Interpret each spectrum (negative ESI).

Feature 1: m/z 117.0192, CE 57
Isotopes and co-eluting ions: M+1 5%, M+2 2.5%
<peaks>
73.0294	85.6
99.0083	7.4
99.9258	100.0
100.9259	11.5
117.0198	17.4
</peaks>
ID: [M-H]- of C4H6O4, probably Succinic acid, O=C(O)CCC(=O)O. Retention time: 253 s.

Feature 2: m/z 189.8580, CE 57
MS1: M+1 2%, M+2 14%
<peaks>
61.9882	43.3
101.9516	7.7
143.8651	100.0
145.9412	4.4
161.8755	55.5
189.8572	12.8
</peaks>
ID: Likely inorganic or metal-containing ion. A better scan would help confirm this. Retention time: 253 s.

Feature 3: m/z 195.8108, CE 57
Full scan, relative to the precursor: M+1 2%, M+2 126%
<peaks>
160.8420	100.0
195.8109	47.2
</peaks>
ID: Likely inorganic or metal-containing ion. Retention time: 254 s.

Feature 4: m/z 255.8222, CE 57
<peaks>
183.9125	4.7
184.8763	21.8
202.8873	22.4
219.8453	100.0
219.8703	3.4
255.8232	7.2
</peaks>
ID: Likely inorganic or metal-containing ion. Retention time: 254 s.

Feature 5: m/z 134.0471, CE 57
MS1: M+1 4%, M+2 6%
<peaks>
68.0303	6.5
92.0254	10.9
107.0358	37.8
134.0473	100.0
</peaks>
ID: [M-H]- of C5H5N5; best candidate, uncertain: Adenine, Nc1nc[nH]c2ncnc1-2. Retention time: 255 s.
Candidates for C5H5N5 [M-H]-, with the chance of each: Adenine, Nc1nc[nH]c2ncnc1-2: 63%; 1H-Pyrazolo[3,4-d]pyrimidin-4-amine, Nc1ncnc2[nH]ncc12: 10%; none of these: 27%
Assigned peaks: 92.0254: C4H2N3- (loss of CH2N2); 107.0358: C4H3N4- (loss of HCN); 134.0473: C5H4N5- precursor

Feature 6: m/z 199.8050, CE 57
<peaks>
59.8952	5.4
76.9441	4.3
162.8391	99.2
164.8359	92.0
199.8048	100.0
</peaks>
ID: Likely inorganic or metal-containing ion. Retention time: 255 s.

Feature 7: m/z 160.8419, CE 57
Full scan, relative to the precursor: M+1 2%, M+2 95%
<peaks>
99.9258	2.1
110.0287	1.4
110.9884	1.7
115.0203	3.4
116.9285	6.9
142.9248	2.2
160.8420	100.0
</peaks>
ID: Likely inorganic or metal-containing ion. Retention time: 255 s.

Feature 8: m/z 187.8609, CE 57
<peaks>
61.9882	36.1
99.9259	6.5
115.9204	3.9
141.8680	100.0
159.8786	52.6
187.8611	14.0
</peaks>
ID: Likely inorganic or metal-containing ion. Retention time: 256 s.

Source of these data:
Instrument: Thermo Q Exactive HF hybrid Orbitrap
Run type: blank
Dataset: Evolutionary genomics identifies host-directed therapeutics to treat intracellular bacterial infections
